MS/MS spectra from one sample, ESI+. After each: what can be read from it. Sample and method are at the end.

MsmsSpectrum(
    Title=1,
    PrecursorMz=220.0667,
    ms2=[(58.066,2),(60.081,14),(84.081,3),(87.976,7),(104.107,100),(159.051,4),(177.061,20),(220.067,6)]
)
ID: Mass differences fit HNCO to 177.061. Elutes at 1.2 min.

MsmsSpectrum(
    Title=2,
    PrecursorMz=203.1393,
    ms2=[(65.039,4,"C5H5+"),(69.069,8,"C5H9+"),(72.079,7),(82.027,6),(84.081,4,"C5H10N+"),(86.096,100,"C5H12N+"),(103.055,7,"C8H7+"),(130.035,5),(130.063,5),(140.048,5),(157.073,4),(158.119,6),(167.069,5),(185.072,51)]
)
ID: Likely formula C9H18N2O3 ([M+H]+, ion C9H19N2O3+). Class: Carboxylic acids and derivatives. Confidence 0.82. Elutes at 2.8 min.
Structure candidates for C9H18N2O3 [M+H]+, most likely first: Leu-ala, CC(C)CC(N)C(=O)NC(C)C(=O)O: 14%; Ala-Ile, CCC(C)C(NC(=O)C(C)N)C(=O)O: 5%; H-ile-ala-oh, CCC(C)C(N)C(=O)NC(C)C(=O)O: 5%; not listed: 76%

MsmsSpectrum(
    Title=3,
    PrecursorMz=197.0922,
    ms2=[(55.056,14),(67.935,12),(70.065,100,"C4H8N+"),(72.080,61,"C4H10N+"),(82.064,26,"C5H8N+"),(85.039,24,"C3H5N2O+"),(94.030,12,"C5H4NO+"),(99.091,25,"C5H11N2+"),(106.992,12),(124.113,18),(127.086,22,"C6H11N2O+"),(130.086,13,"C6H12NO2+"),(153.100,14),(156.961,21)]
)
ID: Likely formula C9H12N2O3 ([M+H]+, ion C9H13N2O3+). Confidence 0.77. Elutes at 2.8 min.

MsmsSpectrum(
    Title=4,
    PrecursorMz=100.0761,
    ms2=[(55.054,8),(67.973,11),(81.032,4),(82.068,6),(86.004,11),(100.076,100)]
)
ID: Ion formula C5H10NO+; adduct and structure open. A better scan would help confirm this. Elutes at 4.0 min.

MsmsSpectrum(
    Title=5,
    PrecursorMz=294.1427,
    ms2=[(56.049,16,"C3H6N+"),(69.070,13,"C5H9+"),(70.064,35,"C4H8N+"),(72.079,18),(74.061,24,"C3H8NO+"),(98.022,13,"C2H5NNaO2+"),(113.035,20,"C4H5N2O2+"),(120.081,20,"C8H10N+"),(130.111,14),(138.065,15),(147.115,14),(195.075,100,"C7H12N2NaO3+"),(276.107,13),(294.144,48,"C12H21N3NaO4+ precursor")]
)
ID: Tentative composition C12H21N3NaO4+. Confidence 0.60. Elutes at 4.5 min.
Structure candidates for C12H21N3O4 [M+Na]+, most likely first: Val-Pro-Gly, CC(C)C(N)C(=O)N1CCCC1C(=O)NCC(=O)O: 19%; not listed: 81%

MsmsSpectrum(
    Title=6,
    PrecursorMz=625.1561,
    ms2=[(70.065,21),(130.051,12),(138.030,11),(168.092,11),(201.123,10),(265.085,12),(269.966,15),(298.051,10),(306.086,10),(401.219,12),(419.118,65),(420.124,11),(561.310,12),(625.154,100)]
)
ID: Low-mass fragments fit 138.030 C5H4N3O2+, 130.051 C5H8NO3+, 70.065 C4H8N+. Commonly read as 70.065 (proline immonium), though other structures fit. Elutes at 4.7 min.

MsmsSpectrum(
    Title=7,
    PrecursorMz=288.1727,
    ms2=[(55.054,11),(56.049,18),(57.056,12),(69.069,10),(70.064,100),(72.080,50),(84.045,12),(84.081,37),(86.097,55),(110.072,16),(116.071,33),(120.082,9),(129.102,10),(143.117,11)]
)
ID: Formula candidates: C14H27NO3P+ (score 0.62, explains 72%). Top candidate: [M+H]+ of C14H26NO3P. Assuming C14H27NO3P+: fragment formulas: 86.097 C5H12N+, 84.081 C5H10N+, 72.080 C4H10N+, 70.064 C4H8N+, 56.049 C3H6N+, 55.054 C4H7+. Elutes at 6.0 min.

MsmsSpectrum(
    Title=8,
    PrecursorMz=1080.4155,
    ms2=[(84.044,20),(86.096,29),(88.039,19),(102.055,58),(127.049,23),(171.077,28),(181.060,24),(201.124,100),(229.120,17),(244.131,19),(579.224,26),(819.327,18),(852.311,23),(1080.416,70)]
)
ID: Low-mass fragments fit 171.077 C7H11N2O3+, 102.055 C4H8NO2+, 88.039 C3H6NO2+, 84.044 C4H6NO+. Commonly read as 84.044 (glutamate or glutamine fragment), though other structures fit. Elutes at 6.2 min.

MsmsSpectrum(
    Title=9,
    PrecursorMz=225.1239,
    ms2=[(55.054,10,"C4H7+"),(56.049,23,"C3H6N+"),(84.044,83,"C4H6NO+"),(85.049,9),(86.096,100,"C5H12N+"),(95.024,17,"C4H3N2O+"),(110.071,15),(129.062,10),(140.005,13),(140.117,10),(141.066,12,"C6H9N2O2+"),(155.061,11,"C10H7N2+"),(197.133,18),(198.102,12)]
)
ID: Tentative composition C11H17N2O3+. Confidence 0.65. Elutes at 7.1 min.
Structure candidates for C11H18N2O4 [M+H-H2O]+, most likely first: Pyroglutamylleucine, CC(C)CC(NC(=O)C1CCC(=O)N1)C(=O)O: 14%; not listed: 86%

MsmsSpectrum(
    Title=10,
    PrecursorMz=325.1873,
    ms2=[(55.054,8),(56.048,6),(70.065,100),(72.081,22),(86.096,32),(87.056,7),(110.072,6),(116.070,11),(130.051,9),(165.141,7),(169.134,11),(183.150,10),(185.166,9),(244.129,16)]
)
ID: Formula candidates: C15H25N4O4+ (score 0.37, explains 85%). Low-mass fragments fit 116.070 C5H10NO2+, 87.056 C3H7N2O+, 86.096 C5H12N+, 72.081 C4H10N+, 70.065 C4H8N+, 55.054 C4H7+. Commonly read as 86.096 (leucine or isoleucine immonium), 70.065 (proline immonium), though other structures fit. Elutes at 8.2 min.

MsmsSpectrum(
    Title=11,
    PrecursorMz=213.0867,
    ms2=[(68.050,8,"C4H6N+"),(70.065,100,"C4H8N+"),(71.068,7),(72.043,23),(81.071,4,"C6H9+"),(84.081,4),(98.060,30,"C5H8NO+"),(114.092,5,"C6H12NO+"),(125.072,4,"C6H9N2O+"),(137.070,5),(138.128,5),(141.062,4),(154.076,8),(170.083,29)]
)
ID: Tentative composition C9H13N2O4+. This spectrum alone may not be enough to confirm it. Confidence 0.70. Elutes at 8.2 min.
Structure candidates for C9H12N2O4 [M+H]+, most likely first: O=C(O)CC1NC(=O)C2CCCN2C1=O: 26%; not listed: 74%

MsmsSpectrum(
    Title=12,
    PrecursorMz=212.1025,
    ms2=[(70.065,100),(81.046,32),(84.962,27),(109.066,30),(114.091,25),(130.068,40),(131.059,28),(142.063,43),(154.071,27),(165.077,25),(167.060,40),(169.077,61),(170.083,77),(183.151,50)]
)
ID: Tentative composition C9H14N3O3+. A better scan would help confirm this. Much of the strong signal is not assigned to this ion. Elutes at 8.5 min.

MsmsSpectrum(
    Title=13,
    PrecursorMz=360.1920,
    ms2=[(56.049,12,"C3H6N+"),(70.065,100,"C4H8N+"),(72.080,17,"C4H10N+"),(86.097,16,"C5H12N+"),(116.071,32,"C5H10NO2+"),(117.073,10),(123.094,10),(130.087,11,"C6H12NO2+"),(131.076,11),(148.032,11),(158.110,15,"C12H14+•"),(169.075,22),(180.080,11),(270.100,11,"C15H14N2O3+•")]
)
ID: Tentative composition C19H26N3O4+. Confidence 0.63. Elutes at 9.0 min.
Structure candidates for C19H25N3O4 [M+H]+, most likely first: Phe-Pro-Pro, NC(Cc1ccccc1)C(=O)N1CCCC1C(=O)N1CCCC1C(=O)O: 4%; Pro-Phe-Pro, O=C(NC(Cc1ccccc1)C(=O)N1CCCC1C(=O)O)C1CCCN1: 4%; Pro-Pro-Phe, O=C(O)C(Cc1ccccc1)NC(=O)C1CCCN1C(=O)C1CCCN1: 4%; not listed: 88%

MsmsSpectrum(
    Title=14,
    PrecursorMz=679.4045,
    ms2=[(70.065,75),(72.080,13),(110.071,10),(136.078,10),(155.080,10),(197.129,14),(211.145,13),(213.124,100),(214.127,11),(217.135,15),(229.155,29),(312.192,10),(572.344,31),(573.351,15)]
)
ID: Low-mass fragments fit 70.065 C4H8N+. Commonly read as 70.065 (proline immonium), though other structures fit. Elutes at 9.8 min.

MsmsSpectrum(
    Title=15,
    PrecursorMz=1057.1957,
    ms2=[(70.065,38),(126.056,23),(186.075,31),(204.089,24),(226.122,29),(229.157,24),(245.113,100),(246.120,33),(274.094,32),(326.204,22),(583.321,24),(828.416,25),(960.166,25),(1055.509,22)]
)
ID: Low-mass fragments fit 70.065 C4H8N+. Commonly read as 70.065 (proline immonium), though other structures fit. Elutes at 10.3 min.

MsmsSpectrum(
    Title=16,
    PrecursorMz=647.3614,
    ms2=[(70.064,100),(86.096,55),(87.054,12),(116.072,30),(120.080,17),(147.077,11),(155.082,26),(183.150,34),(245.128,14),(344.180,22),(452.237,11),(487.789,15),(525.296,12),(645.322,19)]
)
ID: No annotation. Elutes at 10.4 min.

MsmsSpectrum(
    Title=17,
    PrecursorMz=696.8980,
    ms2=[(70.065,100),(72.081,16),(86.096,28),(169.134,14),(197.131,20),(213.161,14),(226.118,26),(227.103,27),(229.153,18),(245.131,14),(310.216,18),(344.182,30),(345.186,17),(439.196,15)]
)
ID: Low-mass fragments fit 169.134 C9H17N2O+, 86.096 C5H12N+, 72.081 C4H10N+, 70.065 C4H8N+. Commonly read as 86.096 (leucine or isoleucine immonium), 70.065 (proline immonium), though other structures fit. Elutes at 10.5 min.

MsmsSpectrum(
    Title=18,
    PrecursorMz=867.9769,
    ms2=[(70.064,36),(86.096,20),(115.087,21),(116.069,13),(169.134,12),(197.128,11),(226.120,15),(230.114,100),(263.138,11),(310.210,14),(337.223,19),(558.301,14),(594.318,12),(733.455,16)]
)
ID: Low-mass fragments fit 115.087 C5H11N2O+, 86.096 C5H12N+. Commonly read as 86.096 (leucine or isoleucine immonium), though other structures fit. Elutes at 10.5 min.

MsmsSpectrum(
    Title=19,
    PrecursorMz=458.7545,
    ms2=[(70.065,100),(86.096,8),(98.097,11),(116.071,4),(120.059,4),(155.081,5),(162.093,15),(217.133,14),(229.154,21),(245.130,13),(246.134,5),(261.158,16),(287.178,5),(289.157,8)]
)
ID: Low-mass fragments fit 98.097 C6H12N+, 70.065 C4H8N+. Commonly read as 70.065 (proline immonium), though other structures fit. Elutes at 10.6 min.

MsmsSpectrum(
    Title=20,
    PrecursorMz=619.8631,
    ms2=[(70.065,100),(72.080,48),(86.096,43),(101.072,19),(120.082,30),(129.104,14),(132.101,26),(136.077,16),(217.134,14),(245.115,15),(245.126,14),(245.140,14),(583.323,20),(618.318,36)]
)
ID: Low-mass fragments fit 101.072 C4H9N2O+, 86.096 C5H12N+, 72.080 C4H10N+, 70.065 C4H8N+. Commonly read as 86.096 (leucine or isoleucine immonium), 70.065 (proline immonium), though other structures fit. Elutes at 10.7 min.

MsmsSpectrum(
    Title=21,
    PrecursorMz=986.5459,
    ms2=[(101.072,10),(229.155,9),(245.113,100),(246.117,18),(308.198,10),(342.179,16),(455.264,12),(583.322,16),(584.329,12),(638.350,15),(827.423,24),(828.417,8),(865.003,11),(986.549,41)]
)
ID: Low-mass fragments fit 101.072 C4H9N2O+. Elutes at 10.9 min.

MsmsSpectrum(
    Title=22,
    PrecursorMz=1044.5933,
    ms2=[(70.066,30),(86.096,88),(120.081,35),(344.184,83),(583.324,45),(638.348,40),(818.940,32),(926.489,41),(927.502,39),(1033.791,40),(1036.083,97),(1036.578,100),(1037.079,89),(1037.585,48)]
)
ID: Low-mass fragments fit 120.081 C8H10N+, 86.096 C5H12N+, 70.066 C4H8N+. Commonly read as 120.081 (phenylalanine immonium), 86.096 (leucine or isoleucine immonium), 70.066 (proline immonium), though other structures fit. Elutes at 11.3 min.

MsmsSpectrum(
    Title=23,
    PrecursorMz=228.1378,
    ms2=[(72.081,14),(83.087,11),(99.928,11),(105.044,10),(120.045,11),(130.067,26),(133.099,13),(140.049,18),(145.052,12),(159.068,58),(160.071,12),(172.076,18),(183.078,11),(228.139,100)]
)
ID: Ion formula C15H18NO+; adduct and structure open. Elutes at 11.4 min.

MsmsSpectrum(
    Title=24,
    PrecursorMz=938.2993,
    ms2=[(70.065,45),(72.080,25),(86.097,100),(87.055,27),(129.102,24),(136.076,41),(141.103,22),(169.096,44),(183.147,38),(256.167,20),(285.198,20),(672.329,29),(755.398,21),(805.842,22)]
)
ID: Low-mass fragments fit 136.076 C8H10NO+, 87.055 C3H7N2O+, 86.097 C5H12N+, 72.080 C4H10N+, 70.065 C4H8N+. Commonly read as 136.076 (tyrosine immonium), 86.097 (leucine or isoleucine immonium), 70.065 (proline immonium), though other structures fit. Elutes at 11.4 min.

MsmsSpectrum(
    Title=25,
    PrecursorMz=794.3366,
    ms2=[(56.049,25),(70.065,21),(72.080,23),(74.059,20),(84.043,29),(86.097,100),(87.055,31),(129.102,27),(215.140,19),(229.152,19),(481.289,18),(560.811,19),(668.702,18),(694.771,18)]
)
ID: Low-mass fragments fit 87.055 C3H7N2O+, 86.097 C5H12N+, 74.059 C3H8NO+, 72.080 C4H10N+, 70.065 C4H8N+, 56.049 C3H6N+. Commonly read as 86.097 (leucine or isoleucine immonium), 70.065 (proline immonium), though other structures fit. Elutes at 11.5 min.

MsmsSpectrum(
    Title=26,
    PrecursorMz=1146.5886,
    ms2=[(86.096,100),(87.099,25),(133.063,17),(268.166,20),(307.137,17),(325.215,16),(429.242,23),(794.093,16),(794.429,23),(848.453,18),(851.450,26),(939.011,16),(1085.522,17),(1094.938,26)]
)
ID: Low-mass fragments fit 86.096 C5H12N+. Commonly read as 86.096 (leucine or isoleucine immonium), though other structures fit. Elutes at 11.5 min.

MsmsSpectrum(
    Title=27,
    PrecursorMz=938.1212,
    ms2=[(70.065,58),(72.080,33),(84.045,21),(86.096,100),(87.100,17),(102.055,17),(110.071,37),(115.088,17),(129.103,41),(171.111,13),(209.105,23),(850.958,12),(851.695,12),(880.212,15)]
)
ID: Low-mass fragments fit 129.103 C6H13N2O+, 110.071 C5H8N3+, 102.055 C4H8NO2+, 86.096 C5H12N+, 72.080 C4H10N+, 70.065 C4H8N+. Commonly read as 110.071 (histidine immonium), 86.096 (leucine or isoleucine immonium), 70.065 (proline immonium), though other structures fit. Elutes at 11.6 min.

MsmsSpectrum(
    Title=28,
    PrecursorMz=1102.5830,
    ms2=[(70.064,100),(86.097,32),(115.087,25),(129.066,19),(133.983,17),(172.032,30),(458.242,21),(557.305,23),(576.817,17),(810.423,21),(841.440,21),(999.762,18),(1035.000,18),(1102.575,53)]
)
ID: Low-mass fragments fit 129.066 C5H9N2O2+, 115.087 C5H11N2O+, 86.097 C5H12N+. Commonly read as 86.097 (leucine or isoleucine immonium), though other structures fit. Elutes at 11.6 min.

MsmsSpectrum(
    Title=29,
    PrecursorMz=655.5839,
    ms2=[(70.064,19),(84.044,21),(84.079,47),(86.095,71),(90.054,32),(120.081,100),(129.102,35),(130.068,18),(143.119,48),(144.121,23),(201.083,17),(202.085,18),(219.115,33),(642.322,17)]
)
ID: Low-mass fragments fit 120.081 C8H10N+, 90.054 C3H8NO2+, 84.044 C4H6NO+. Commonly read as 120.081 (phenylalanine immonium), 84.044 (glutamate or glutamine fragment), though other structures fit. Elutes at 11.8 min.

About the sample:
Species: Pseudomonas aeruginosa
Mass spectrometer: timsTOF Pro
Sample metadata: strain: isolate F1864; material: bacterial cell pellet; time: grown to OD600 about 2; medium: LB medium; extract: methanol; method: reversed-phase C18 LC-MS, ESI positive, timsTOF Pro
Study: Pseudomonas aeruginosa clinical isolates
Tags: Pseudomonas aeruginosa
MassIVE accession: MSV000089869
